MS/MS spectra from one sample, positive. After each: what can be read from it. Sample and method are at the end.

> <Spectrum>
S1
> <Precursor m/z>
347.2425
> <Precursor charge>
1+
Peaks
(67.055,13) = C5H7+
(81.070,21) = C6H9+
(93.070,11) = C7H9+
(95.086,24) = C7H11+
(107.086,10) = C8H11+
(109.101,14) = C8H13+
(119.086,10) = C9H11+
(121.101,17) = C9H13+
(133.101,15) = C10H13+
(135.117,10) = C10H15+
(145.101,12) = C11H13+
(147.117,12) = C11H15+
(257.190,10) = C18H25O+ (loss of H10O5)
(275.200,72) = C18H27O2+ (loss of H8O4)
(276.204,18)
(293.211,100) = C18H29O3+ (loss of 3 H2O)
(294.214,24)
(311.220,13) = C18H31O4+ (loss of 2 H2O)
Assignment: Ion C18H35O6+, likely [M+H]+ of C18H34O6; structure open. Retention 221 s.
Possible structures for C18H34O6 [M+H]+ (probability): 0.30 Phloionic acid, O=C(O)CCCCCCCC(O)C(O)CCCCCCCC(=O)O; 0.70 something else

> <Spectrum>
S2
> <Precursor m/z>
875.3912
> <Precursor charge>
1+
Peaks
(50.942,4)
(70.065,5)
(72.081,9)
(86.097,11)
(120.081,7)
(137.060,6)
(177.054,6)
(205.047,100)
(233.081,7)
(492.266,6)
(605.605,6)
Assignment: Small ions: 137.060 C8H9O2+, 120.081 C8H10N+, 86.097 C5H12N+, 72.081 C4H10N+, 70.065 C4H8N+. No formula scored well. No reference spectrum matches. Retention 221 s.

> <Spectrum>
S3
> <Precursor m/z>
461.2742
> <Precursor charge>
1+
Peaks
(389.251,72) = C18H38NaO7+ (loss of C3H4O2)
(390.254,16)
(461.272,100) = C21H42NaO9+ precursor
Assignment: Tentatively CCCCCCOCCOCCOCCOCCOCCOCCOCCC(=O)O or a related isomer (C21H42O9, [M+Na]+). Class: Carboxylic acids and derivatives. Retention 222 s.
Possible structures for C21H42O9 [M+Na]+ (probability): 0.38 CCCCCCOCCOCCOCCOCCOCCOCCOCCC(=O)O; 0.17 CC(O)COC(C)COC(C)COC(C)COC(C)COC(C)COCCC(=O)O; 0.03 CC(O)COC(C)COC(C)COC(C)COC(C)COC(C)COC(C)C(=O)O (in silico); 0.42 something else

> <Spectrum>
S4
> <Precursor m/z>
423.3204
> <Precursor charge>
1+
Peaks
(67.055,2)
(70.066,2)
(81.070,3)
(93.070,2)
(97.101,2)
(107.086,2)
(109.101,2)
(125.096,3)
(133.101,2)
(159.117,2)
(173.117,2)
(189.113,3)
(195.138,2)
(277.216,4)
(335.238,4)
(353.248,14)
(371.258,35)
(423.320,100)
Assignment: Small ions: 159.117 C12H15+, 133.101 C10H13+, 125.096 C8H13O+, 109.101 C8H13+, 107.086 C8H11+, 97.101 C7H13+, 93.070 C7H9+, 81.070 C6H9+, 70.066 C4H8N+, 67.055 C5H7+. Tentative formulas, best first: C24H43N2O4+ (66% of fragment height). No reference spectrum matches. Retention 222 s.

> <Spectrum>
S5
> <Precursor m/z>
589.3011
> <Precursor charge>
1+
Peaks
(299.138,12) = C17H19N2O3+
(301.153,8) = C17H21N2O3+
(333.183,19) = C21H23N3O+•
(346.192,41) = C22H24N3O+
(347.196,9)
(348.207,44) = C22H26N3O+
(349.210,10)
(392.197,14) = C23H26N3O3+
(405.204,8)
(406.212,23) = C24H28N3O3+
(407.216,7)
(421.236,18) = C27H33O4+
(422.238,5)
(447.217,6) = C28H31O5+
(464.218,100) = C26H30N3O5+
(465.224,77) = C26H31N3O5+•
(466.230,20)
(589.302,29) = C33H41N4O6+ precursor
Assignment: Ion C33H41N4O6+, likely [M+H]+ of C33H40N4O6; structure open. Class: Tetrapyrroles and derivatives. Retention 223 s.
Possible structures for C33H40N4O6 [M+H]+ (probability): 0.10 CC=C1C(=CC2=NC(=Cc3[nH]c(CC4NC(=O)C(CC)=C4C)c(C)c3CCC(=O)O)C(CCC(=O)O)=C2C)NC(=O)C1C (in silico); 0.90 something else

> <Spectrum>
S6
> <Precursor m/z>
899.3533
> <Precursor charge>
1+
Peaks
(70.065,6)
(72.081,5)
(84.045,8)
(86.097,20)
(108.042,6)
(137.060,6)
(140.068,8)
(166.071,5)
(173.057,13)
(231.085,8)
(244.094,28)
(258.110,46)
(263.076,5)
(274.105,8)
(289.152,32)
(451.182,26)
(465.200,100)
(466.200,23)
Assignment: Small ions: 86.097 C5H12N+, 84.045 C4H6NO+, 72.081 C4H10N+, 70.065 C4H8N+. No formula scored well. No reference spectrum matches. Retention 223 s.

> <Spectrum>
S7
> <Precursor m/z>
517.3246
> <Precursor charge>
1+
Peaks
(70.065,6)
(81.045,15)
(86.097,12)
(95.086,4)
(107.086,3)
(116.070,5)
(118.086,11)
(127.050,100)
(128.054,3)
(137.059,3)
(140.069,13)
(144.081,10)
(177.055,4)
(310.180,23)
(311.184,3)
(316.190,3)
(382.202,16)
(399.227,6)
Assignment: Small ions: 144.081 C10H10N+, 127.050 C5H7N2O2+, 118.086 C5H12NO2+, 116.070 C5H10NO2+, 86.097 C5H12N+, 81.045 C4H5N2+, 70.065 C4H8N+. No formula scored well. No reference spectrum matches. Retention 223 s.

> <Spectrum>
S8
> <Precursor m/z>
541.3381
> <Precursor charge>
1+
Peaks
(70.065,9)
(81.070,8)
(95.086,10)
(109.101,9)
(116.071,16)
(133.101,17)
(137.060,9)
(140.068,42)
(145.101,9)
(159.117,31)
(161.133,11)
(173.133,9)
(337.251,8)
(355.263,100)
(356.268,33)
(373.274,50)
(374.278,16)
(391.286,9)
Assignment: Ion formula probably C29H49O9+. This scan alone may not settle the call. Retention 223 s.

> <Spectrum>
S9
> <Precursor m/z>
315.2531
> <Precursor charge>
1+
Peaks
(67.055,31) = C5H7+
(69.070,14) = C5H9+
(81.070,58) = C6H9+
(93.070,16) = C7H9+
(95.086,62) = C7H11+
(105.034,15) = C7H5O+
(107.086,15) = C8H11+
(109.101,48) = C8H13+
(121.101,24) = C9H13+
(123.117,23) = C9H15+
(135.117,20) = C10H15+
(149.060,92)
(161.133,15) = C12H17+
(243.210,14) = C18H27+ (loss of H8O4)
(261.221,28) = C18H29O+ (loss of 3 H2O)
(279.232,100) = C18H31O2+ (loss of 2 H2O)
(280.235,24)
(297.241,15) = C18H33O3+ (loss of H2O)
Assignment: A weak lead: FA 18:1;O2, C18H34O4, [M+H]+. Retention 224 s.

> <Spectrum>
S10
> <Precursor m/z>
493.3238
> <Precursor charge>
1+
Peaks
(69.070,19) = C5H9+
(81.070,25) = C6H9+
(84.081,70) = C5H10N+
(95.085,17) = C7H11+
(109.102,21) = C8H13+
(125.096,29) = C8H13O+
(130.086,51) = C6H12NO2+
(136.076,48) = C8H10NO+
(165.055,64) = C9H9O3+
(182.081,100) = C9H12NO3+
(189.112,19) = C9H17O4+
(217.086,17) = C13H13O3+
(255.171,18) = C13H23N2O3+
(407.254,20) = C22H35N2O5+ (loss of C5H10O)
(447.242,20)
(475.316,46) = C27H43N2O5+ (loss of H2O)
(476.322,25)
(493.327,23) = C27H45N2O6+ precursor
Assignment: Ion C27H45N2O6+, likely [M+H]+ of C27H44N2O6; structure open. Retention 225 s.

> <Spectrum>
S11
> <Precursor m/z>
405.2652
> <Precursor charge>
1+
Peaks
(81.070,22) = C6H9+
(95.086,24) = C7H11+
(96.044,34)
(107.086,16) = C8H11+
(119.086,14) = C9H11+
(159.117,17) = C12H15+
(243.137,16) = C16H19O2+
(305.224,28)
(323.234,34)
(333.223,32) = C24H29O+ (loss of H8O4)
(351.233,100) = C24H31O2+ (loss of 3 H2O)
(352.235,28)
(369.243,69) = C24H33O3+ (loss of 2 H2O)
(370.246,26)
(371.259,21)
(387.254,70) = C24H35O4+ (loss of H2O)
(388.255,15)
(405.269,17)
Assignment: Ion C24H37O5+, likely [M+H]+ of C24H36O5; structure open. Class: Steroids and steroid derivatives. Retention 225 s.
Possible structures for C24H36O5 [M+H]+ (probability): 0.15 12alpha-hydroxy-3,7-diketocholanic acid, CC(CCC(=O)O)C1CCC2C3C(=O)CC4CC(=O)CCC4(C)C3CC(O)C12C; 0.09 3alpha,12alpha-Dihydroxy-6-oxo-5beta-chol-7-en-24-oic Acid, CC(CCC(=O)O)C1CCC2C3=CC(=O)C4CC(O)CCC4(C)C3CC(O)C21C; 0.04 6,7-diketolithocholic acid, CC(CCC(=O)O)C1CCC2C3C(=O)C(=O)C4CC(O)CCC4(C)C3CCC12C; 0.04 3alpha-Hydroxy-1,7-dioxo-5beta-cholan-24-oic Acid, CC(CCC(=O)O)C1CCC2C3C(=O)CC4CC(O)CC(=O)C4(C)C3CCC12C; 0.03 2beta,3beta-Dihydroxy-6-oxo-5alpha-chol-7-en-24-oic acid, CC(CCC(=O)O)C1CCC2C3=CC(=O)C4CC(O)C(O)CC4(C)C3CCC21C; 0.65 something else

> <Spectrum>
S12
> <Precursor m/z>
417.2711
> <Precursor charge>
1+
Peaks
(70.065,3) = C4H8N+
(81.070,3) = C6H9+
(85.065,2) = C5H9O+
(93.070,3) = C7H9+
(95.085,6) = C7H11+
(107.086,3) = C8H11+
(109.101,3) = C8H13+
(121.101,2) = C9H13+
(124.039,3) = C6H6NO2+
(133.101,2) = C10H13+
(167.070,30) = C9H11O3+
(181.050,13) = C9H9O4+
(191.070,3) = C11H11O3+
(302.141,10)
(335.220,3) = C18H32NaO4+ (loss of C4H6N2)
(354.204,2)
(371.211,6)
(417.272,100) = C22H38N2NaO4+ precursor
Assignment: Ion formula probably C22H38N2NaO4+. Another ion of the same compound would help confirm this. Retention 225 s.

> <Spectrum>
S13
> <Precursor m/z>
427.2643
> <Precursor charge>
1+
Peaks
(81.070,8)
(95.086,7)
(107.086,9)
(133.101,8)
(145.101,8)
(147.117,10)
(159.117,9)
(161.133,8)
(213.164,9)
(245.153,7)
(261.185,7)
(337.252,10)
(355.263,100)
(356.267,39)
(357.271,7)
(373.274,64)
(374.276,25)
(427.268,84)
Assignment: Ion formula probably C21H40NaO7+. Another ion of the same compound would help confirm this. Retention 225 s.

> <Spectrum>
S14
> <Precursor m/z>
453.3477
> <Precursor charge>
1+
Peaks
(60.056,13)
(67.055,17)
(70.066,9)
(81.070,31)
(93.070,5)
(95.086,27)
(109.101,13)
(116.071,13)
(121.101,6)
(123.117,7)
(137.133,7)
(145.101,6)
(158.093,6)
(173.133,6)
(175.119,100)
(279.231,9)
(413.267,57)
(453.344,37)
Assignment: Small ions: 173.133 C13H17+, 145.101 C11H13+, 137.133 C10H17+, 123.117 C9H15+, 121.101 C9H13+, 116.071 C5H10NO2+, 109.101 C8H13+, 95.086 C7H11+, 93.070 C7H9+, 81.070 C6H9+, 70.066 C4H8N+, 67.055 C5H7+. No formula scored well. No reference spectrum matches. Retention 226 s.

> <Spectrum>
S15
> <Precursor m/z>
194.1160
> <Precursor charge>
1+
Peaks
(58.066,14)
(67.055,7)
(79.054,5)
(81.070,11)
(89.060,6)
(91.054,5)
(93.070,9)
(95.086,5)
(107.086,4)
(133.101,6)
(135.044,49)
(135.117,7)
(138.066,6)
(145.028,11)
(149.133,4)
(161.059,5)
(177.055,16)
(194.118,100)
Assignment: Small ions: 138.066 C6H8N3O+, 135.117 C10H15+, 133.101 C10H13+, 107.086 C8H11+, 95.086 C7H11+, 93.070 C7H9+, 91.054 C7H7+, 89.060 C4H9O2+, 81.070 C6H9+, 79.054 C6H7+, 67.055 C5H7+, 58.066 C3H8N+. No formula scored well. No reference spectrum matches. Retention 226 s.

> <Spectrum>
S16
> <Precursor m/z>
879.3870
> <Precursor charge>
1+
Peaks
(72.081,5) = C4H10N+
(89.107,3)
(115.087,5) = C5H11N2O+
(145.028,13) = C9H5O2+
(177.055,100) = C10H9O3+
(178.058,7)
(248.127,4) = C14H18NO3+
(265.154,19) = C14H21N2O3+
(291.133,13) = C15H19N2O4+
(293.081,4)
(307.096,7) = C19H15O4+
(308.068,3)
(325.107,13)
(326.110,3)
(351.086,17)
(352.090,3)
(413.208,3)
(439.186,9) = C24H27N2O6+
Assignment: Ion formula probably C48H55N4O12+. Retention 228 s.

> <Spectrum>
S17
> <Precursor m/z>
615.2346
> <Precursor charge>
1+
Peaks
(117.033,4) = C8H5O+
(145.028,25) = C9H5O2+
(177.055,100) = C10H9O3+
(178.058,11)
(201.055,3)
(256.061,3)
(422.160,4)
(439.186,17) = C24H27N2O6+
(440.189,5)
Assignment: Ion formula probably C34H35N2O9+. Retention 228 s.

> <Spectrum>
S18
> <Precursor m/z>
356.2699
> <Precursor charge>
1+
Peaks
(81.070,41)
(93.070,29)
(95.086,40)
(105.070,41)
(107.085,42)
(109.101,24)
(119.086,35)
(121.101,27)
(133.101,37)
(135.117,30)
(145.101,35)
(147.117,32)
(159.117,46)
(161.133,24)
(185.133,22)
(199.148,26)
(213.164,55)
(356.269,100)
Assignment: Tentative formulas, best first: C22H34N3O+ (100% of fragment height). The first would be C22H33N3O as [M+H]+. Assuming C22H34N3O+: fragments: 213.164 C16H21+, 199.148 C15H19+, 185.133 C14H17+, 161.133 C12H17+, 159.117 C12H15+, 147.117 C11H15+, 145.101 C11H13+, 135.117 C10H15+, 133.101 C10H13+, 121.101 C9H13+, 119.086 C9H11+, 109.101 C8H13+, 107.085 C8H11+, 105.070 C8H9+, 95.086 C7H11+, 93.070 C7H9+, 81.070 C6H9+. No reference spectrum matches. Retention 228 s.

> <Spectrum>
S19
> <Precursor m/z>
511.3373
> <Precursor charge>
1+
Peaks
(67.055,14) = C5H7+
(70.065,13) = C4H8N+
(72.081,14) = C4H10N+
(81.070,16) = C6H9+
(118.086,40) = C5H12NO2+
(149.096,13) = C10H13O+
(150.091,84) = C9H12NO+
(151.075,10) = C9H11O2+
(163.075,9) = C10H11O2+
(344.259,14) = C22H34NO2+
(413.266,82) = C21H37N2O6+ (loss of C6H10O)
(414.269,24)
(439.295,62) = C27H39N2O3+ (loss of H8O4)
(440.298,21)
(457.306,100) = C27H41N2O4+ (loss of 3 H2O)
(458.309,35)
(493.326,11) = C27H45N2O6+ (loss of H2O)
(511.340,38) = C27H47N2O7+ precursor
Assignment: Ion C27H47N2O7+, likely [M+H]+ of C27H46N2O7; structure open. This scan alone may not settle the call. Retention 230 s.

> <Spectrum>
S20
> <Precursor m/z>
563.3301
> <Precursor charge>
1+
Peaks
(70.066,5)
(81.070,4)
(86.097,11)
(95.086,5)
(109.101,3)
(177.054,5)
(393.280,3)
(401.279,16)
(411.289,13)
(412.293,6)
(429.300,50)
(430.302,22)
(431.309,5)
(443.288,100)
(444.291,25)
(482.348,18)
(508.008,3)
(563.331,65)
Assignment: Mass differences fit C6H10O5 to 401.279. Small ions: 95.086 C7H11+, 86.097 C5H12N+, 70.066 C4H8N+. Tentative formulas, best first: C28H48N2NaO8+ (97% of fragment height). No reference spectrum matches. Retention 230 s.

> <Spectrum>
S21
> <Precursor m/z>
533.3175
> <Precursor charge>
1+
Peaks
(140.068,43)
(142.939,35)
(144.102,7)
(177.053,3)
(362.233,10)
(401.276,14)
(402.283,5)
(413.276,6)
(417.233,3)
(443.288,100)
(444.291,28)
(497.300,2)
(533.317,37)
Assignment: Mass differences fit C5H8O4 to 401.276. Small ions: 144.102 C7H14NO2+. No formula scored well. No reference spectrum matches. Retention 230 s.

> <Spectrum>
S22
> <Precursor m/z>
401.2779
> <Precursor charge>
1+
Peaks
(67.055,4) = C5H7+
(70.065,11) = C4H8N+
(71.086,4) = C5H11+
(72.081,4) = C4H10N+
(81.070,9) = C6H9+
(93.070,4) = C7H9+
(95.086,11) = C7H11+
(109.101,4) = C8H13+
(121.101,5) = C9H13+
(133.101,4) = C10H13+
(135.117,4) = C10H15+
(155.143,4) = C10H19O+
(167.070,4) = C9H11O3+
(179.049,5)
(351.086,6)
(364.303,4)
(383.114,6)
(401.277,100) = C22H38N2NaO3+ precursor
Assignment: Ion C22H38N2NaO3+, likely [M+Na]+ of C22H38N2O3; structure open. Another ion of the same compound would help confirm this. Retention 231 s.

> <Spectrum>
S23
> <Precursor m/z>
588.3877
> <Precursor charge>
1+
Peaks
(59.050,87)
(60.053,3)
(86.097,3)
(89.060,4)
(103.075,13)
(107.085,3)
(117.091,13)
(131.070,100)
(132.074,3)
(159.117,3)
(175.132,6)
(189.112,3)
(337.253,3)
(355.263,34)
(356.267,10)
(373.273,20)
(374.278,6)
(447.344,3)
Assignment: Small ions: 131.070 C6H11O3+, 117.091 C6H13O2+, 103.075 C5H11O2+, 59.050 C3H7O+. No formula scored well. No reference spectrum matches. Retention 231 s.

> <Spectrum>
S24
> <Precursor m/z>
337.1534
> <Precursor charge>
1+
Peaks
(81.070,12) = C6H9+
(95.086,12) = C7H11+
(107.086,10) = C8H11+
(109.101,10) = C8H13+
(121.101,11) = C9H13+
(145.028,26) = C9H5O2+
(147.117,9) = C11H15+
(159.117,21) = C12H15+
(173.133,9) = C13H17+
(177.055,100) = C10H9O3+
(178.058,13)
(185.132,9) = C14H17+
(199.148,9)
(209.132,12) = C16H17+
(211.148,12) = C16H19+
(223.148,14) = C17H19+
(319.242,40)
(320.246,10)
Assignment: [M+H]+ of C20H20N2O3; best candidate, uncertain: COc1cc(C=CC(=O)NCCc2c[nH]c3ccccc23)ccc1O. Retention 232 s.
Possible structures for C20H20N2O3 [M+H]+ (probability): 0.55 COc1cc(C=CC(=O)NCCc2c[nH]c3ccccc23)ccc1O; 0.45 something else

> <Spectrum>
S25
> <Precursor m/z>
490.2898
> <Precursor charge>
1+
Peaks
(69.070,3)
(70.065,5) = C4H8N+
(86.097,100) = C5H12N+
(87.100,5)
(116.071,31) = C5H10NO2+
(229.155,8) = C11H21N2O3+
(234.149,32) = C14H20NO2+
(235.152,5)
(262.143,16) = C15H20NO3+
(263.147,2)
(375.229,2)
Assignment: Ion formula probably C26H40N3O6+. Class: Carboxylic acids and derivatives. Retention 235 s.

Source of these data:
Sample origin: Mus musculus
Instrument: Q Exactive
Run details: method: C18 UHPLC, Q Exactive, positive mode; strain: C57BL/6N; material: feces
Dataset: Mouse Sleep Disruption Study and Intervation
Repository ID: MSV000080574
